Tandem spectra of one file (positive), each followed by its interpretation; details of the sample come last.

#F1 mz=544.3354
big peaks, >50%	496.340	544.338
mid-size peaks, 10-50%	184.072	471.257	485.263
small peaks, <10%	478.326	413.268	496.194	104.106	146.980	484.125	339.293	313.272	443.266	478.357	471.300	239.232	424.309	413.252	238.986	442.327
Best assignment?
A weak lead: LPC 18:1, C26H52NO7P, [M+Na]+. A better scan would help confirm this. Observed at 193 s.
Peak assignments: m/z 104.106 C5H14NO+ | m/z 485.263 C23H43NaO7P+ loss of C3H9N | m/z 496.340 C24H51NO7P+ loss of C2HNa | m/z 544.338 C26H52NNaO7P+ (precursor)

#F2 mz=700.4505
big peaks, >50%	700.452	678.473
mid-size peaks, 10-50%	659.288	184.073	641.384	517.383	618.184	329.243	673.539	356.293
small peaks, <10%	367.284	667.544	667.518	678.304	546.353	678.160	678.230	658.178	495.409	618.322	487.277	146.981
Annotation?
Best ion formula, uncertain: C35H68NNaO9P+. This ion alone may not settle the call. Observed at 194 s.

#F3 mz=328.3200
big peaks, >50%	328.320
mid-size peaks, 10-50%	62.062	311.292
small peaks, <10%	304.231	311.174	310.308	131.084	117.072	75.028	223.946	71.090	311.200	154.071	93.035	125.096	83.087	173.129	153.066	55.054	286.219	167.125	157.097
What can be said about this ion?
Best ion formula, uncertain: C20H42NO2+. A better scan would help confirm this. Observed at 200 s.

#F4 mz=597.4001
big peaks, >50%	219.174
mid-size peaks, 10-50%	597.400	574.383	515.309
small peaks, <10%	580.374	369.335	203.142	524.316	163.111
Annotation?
Best ion formula, uncertain: C34H53N4O5+. Observed at 201 s.
Chance of each structure for C34H49N3O5 [M+NH4]+: Cn1c(=O)n(Cc2cc(C(C)(C)C)c(O)c(C(C)(C)C)c2)c(=O)n(Cc2cc(C(C)(C)C)c(O)c(C(C)(C)C)c2)c1=O, p=0.50 | other, p=0.50
Peak assignments: m/z 219.174 C15H23O+ | m/z 580.374 C34H50N3O5+ loss of NH3 | m/z 597.400 C34H53N4O5+ (precursor)

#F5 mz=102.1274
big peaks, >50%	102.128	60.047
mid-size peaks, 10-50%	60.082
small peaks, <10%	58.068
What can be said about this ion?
Best ion formula, uncertain: C6H16N+. Observed at 203 s.

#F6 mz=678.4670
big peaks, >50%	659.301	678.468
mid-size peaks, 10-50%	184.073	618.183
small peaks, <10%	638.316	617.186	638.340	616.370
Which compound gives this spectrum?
Best ion formula, uncertain: C35H69NO9P+. A better scan would help confirm this. Much of the strong signal is not assigned to this ion. Observed at 206 s.

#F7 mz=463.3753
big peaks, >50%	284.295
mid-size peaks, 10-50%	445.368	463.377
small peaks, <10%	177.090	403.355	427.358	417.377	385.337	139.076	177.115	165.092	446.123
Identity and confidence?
Ion formula C29H51O4+; adduct and structure open. A better scan would help confirm this. Observed at 208 s.

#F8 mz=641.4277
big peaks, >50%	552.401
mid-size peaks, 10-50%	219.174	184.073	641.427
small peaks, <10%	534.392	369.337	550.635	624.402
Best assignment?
Ranked ion formulas (unconfirmed): C36H57N4O6+ (score 0.22, explains 95%); C35H61O10+ (score 0.13, explains 91%). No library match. Observed at 209 s.

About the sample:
Source: Mus musculus
Study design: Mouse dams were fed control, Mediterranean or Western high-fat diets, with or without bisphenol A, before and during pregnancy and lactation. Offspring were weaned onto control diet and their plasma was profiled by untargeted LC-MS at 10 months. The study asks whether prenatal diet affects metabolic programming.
Time: 10 months
Treatment: maternal Western diet plus BPA
Material: plasma
Title: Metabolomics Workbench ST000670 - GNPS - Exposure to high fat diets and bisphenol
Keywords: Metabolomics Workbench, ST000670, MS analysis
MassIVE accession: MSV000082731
